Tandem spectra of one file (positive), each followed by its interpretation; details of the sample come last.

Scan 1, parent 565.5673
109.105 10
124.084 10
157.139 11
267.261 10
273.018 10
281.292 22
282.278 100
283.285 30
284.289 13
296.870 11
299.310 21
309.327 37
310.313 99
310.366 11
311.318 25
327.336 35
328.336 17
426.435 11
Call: Composition C36H73N2O2+; not identified further. This scan alone may not settle the call. Observed at 625 s.

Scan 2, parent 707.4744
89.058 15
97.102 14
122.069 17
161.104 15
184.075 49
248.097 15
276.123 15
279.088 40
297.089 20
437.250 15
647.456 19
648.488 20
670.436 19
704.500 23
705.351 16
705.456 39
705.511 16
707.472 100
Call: Small ions: 97.102 C7H13+, 89.058 C4H9O2+. No formula scored well. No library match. Observed at 631 s.

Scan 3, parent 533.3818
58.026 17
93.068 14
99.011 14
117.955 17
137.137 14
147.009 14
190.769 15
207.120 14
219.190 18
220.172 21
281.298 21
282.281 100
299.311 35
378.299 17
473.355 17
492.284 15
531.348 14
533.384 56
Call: No formula scored well. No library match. Observed at 637 s.

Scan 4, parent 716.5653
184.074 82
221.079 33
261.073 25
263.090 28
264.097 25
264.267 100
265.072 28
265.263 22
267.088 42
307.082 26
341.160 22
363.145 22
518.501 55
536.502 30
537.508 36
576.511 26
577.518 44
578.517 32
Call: Precursor loses C6H12O6 to 536.502. Candidate ion formulas, none certain: C40H78NO9+, score 0.46. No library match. Observed at 640 s.

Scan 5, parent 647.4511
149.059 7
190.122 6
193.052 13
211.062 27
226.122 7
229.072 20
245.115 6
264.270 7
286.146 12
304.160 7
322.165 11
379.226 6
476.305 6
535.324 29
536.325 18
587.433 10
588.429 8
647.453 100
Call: Best ion formula, uncertain: C36H64NaO8+. This ion alone may not settle the call. Observed at 660 s.

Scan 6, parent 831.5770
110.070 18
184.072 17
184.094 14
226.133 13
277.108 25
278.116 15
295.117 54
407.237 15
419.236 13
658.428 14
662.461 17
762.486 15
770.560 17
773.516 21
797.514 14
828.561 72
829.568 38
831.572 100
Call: No formula scored well. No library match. Observed at 674 s.

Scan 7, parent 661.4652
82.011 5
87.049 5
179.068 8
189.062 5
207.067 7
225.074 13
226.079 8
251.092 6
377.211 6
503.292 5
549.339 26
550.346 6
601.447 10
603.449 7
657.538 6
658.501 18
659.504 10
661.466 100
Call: No formula scored well. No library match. Observed at 676 s.

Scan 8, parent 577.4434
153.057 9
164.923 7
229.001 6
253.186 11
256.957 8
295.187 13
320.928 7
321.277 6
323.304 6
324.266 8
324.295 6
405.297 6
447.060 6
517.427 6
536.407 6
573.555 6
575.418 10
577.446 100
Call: Best ion formula, uncertain: C35H61O6+. This scan alone may not settle the call. Observed at 678 s.

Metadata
Species named by the depositors: Homo sapiens
Acquired on: maXis
Study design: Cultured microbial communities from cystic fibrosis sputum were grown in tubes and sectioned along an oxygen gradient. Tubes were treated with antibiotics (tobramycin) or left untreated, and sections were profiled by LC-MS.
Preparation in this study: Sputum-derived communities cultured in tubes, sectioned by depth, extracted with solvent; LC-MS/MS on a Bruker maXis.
This injection: treatment: tobramycin; material: sputum culture section
Data set: 3D WinCF Tubes
